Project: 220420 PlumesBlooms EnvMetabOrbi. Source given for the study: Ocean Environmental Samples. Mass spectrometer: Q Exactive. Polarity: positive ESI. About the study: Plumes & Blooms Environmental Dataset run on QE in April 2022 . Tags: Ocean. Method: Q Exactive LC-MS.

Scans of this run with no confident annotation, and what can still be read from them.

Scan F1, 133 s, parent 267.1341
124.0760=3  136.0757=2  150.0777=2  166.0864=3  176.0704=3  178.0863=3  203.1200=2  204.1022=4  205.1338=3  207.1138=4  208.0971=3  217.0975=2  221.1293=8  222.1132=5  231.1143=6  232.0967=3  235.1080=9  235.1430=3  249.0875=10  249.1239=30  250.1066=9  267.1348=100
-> Ion C13H19N2O4+, likely [M+H]+ of C13H18N2O4; structure open. Confidence 0.87.
Assigned peaks: 267.1348 C13H19N2O4+ precursor | 250.1066 C13H16NO4+ | 249.1239 C13H17N2O3+ | 235.1080 C12H15N2O3+ | 232.0967 C13H14NO3+ | 222.1132 C12H16NO3+ | 221.1293 C12H17N2O2+ | 217.0975 C12H13N2O2+ | 208.0971 C11H14NO3+ | 207.1138 C11H15N2O2+ | 205.1338 C12H17N2O+ | 204.1022 C12H14NO2+ | 178.0863 C10H12NO2+ | 176.0704 C10H10NO2+ | 166.0864 C9H12NO2+ | 136.0757 C8H10NO+ | 124.0760 C7H10NO+

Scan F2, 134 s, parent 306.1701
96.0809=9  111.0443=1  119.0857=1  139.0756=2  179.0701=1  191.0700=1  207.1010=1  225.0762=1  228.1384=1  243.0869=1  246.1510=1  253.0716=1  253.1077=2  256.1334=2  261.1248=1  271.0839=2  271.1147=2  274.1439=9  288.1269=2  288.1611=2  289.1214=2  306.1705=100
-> Tentatively COC1CC=C2CCN3CCCC4(O)COC(=O)C=C4C23C1 or a related isomer (C17H23NO4, [M+H]+). Confidence 0.51.
Candidates for C17H23NO4 [M+H]+, with the chance of each: COC1CC=C2CCN3CCCC4(O)COC(=O)C=C4C23C1 (0.19) | other (0.81)
Assigned peaks: 306.1705 C17H24NO4+ precursor | 274.1439 C16H20NO3+ | 256.1334 C16H18NO2+ | 228.1384 C15H18NO+ | 207.1010 C12H15O3+ | 191.0700 C11H11O3+ | 179.0701 C10H11O3+ | 139.0756 C8H11O2+ | 119.0857 C9H11+ | 111.0443 C6H7O2+ | 96.0809 C6H10N+

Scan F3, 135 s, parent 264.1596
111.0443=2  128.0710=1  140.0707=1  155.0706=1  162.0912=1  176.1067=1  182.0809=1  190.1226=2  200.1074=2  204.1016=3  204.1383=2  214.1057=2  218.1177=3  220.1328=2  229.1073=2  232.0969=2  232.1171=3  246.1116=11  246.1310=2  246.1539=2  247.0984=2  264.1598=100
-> Ion C15H22NO3+, likely [M+H]+ of C15H21NO3; structure open.

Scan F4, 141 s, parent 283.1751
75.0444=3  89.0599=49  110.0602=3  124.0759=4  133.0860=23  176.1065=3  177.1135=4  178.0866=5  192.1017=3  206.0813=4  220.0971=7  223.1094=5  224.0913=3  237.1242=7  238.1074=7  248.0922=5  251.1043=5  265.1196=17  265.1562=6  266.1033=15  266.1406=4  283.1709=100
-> By mass alone: 133.0860 C6H13O3+, 124.0759 C7H10NO+, 110.0602 C6H8NO+, 89.0599 C4H9O2+, 75.0444 C3H7O2+. Often a marker: 133.0860 (polyethylene glycol unit), 89.0599 (polyethylene glycol unit); isomers are possible.

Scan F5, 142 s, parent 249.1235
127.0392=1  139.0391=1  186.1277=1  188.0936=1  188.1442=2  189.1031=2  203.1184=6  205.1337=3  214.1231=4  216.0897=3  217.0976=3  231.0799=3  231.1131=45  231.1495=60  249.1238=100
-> The ion is C13H17N2O3+.

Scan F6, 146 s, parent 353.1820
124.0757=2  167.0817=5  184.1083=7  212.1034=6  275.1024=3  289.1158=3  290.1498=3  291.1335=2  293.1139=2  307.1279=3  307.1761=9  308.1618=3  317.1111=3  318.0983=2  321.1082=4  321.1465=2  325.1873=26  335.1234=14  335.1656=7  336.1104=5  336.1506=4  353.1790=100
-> Precursor loses CO to 325.1873, CH3NO to 308.1618, CH2O2 to 307.1761. By mass alone: 167.0817 C8H11N2O2+, 124.0757 C7H10NO+.

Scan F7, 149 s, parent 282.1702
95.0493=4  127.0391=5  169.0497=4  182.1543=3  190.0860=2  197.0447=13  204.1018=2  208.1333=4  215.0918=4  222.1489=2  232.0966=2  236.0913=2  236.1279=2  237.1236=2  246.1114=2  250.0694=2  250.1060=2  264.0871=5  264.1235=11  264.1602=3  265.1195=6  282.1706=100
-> Ion C15H24NO4+, likely [M+H]+ of C15H23NO4; structure open.

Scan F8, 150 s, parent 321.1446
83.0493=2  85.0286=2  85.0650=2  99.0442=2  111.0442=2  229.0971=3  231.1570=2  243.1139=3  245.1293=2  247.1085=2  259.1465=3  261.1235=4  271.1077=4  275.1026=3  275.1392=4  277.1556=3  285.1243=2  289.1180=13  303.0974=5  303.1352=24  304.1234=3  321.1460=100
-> The ion is C16H21N2O5+. Confidence 1.00.
Assigned peaks: 321.1460 C16H21N2O5+ precursor | 289.1180 C15H17N2O4+ | 285.1243 C16H17N2O3+ | 277.1556 C15H21N2O3+ | 275.1392 C15H19N2O3+ | 275.1026 C14H15N2O4+ | 271.1077 C15H15N2O3+ | 261.1235 C14H17N2O3+ | 247.1085 C13H15N2O3+ | 245.1293 C14H17N2O2+ | 243.1139 C14H15N2O2+ | 229.0971 C13H13N2O2+ | 111.0442 C6H7O2+ | 99.0442 C5H7O2+ | 85.0650 C5H9O+ | 85.0286 C4H5O2+ | 83.0493 C5H7O+
